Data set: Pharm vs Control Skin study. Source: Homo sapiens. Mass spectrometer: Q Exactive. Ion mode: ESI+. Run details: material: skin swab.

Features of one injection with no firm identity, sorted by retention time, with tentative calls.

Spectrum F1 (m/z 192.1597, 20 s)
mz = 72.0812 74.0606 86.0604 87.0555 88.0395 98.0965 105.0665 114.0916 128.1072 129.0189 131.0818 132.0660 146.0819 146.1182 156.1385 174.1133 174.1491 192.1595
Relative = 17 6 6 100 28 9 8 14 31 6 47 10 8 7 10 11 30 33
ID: Ion formula probably C9H22NO3+. Much of the strong signal is not assigned to this ion.

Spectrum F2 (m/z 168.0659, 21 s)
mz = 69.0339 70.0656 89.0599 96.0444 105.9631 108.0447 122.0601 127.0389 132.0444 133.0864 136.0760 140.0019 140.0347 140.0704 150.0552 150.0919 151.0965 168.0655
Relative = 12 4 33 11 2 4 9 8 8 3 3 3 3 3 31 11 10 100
annotation = [C4H5O+ loss of C4H5NO2] [C4H8N+ loss of C4H2O3] - [C5H6NO+ loss of C3H4O2] - [C6H6NO+ loss of C2H4O2] [C7H8NO+ loss of CH2O2] [C6H7O3+ loss of C2H3N] [C8H6NO+ loss of 2 H2O] - - - [C6H6NO3+ loss of C2H4] [C7H10NO2+ loss of CO] [C8H8NO2+ loss of H2O] - - [precursor]
ID: The ion is C8H10NO3+.

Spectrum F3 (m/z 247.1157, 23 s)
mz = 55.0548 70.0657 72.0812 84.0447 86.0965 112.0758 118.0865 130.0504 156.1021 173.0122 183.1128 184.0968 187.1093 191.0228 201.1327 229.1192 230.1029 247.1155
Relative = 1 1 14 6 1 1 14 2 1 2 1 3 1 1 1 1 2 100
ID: The ion is C9H20NaO6+. This ion alone may not settle the call.
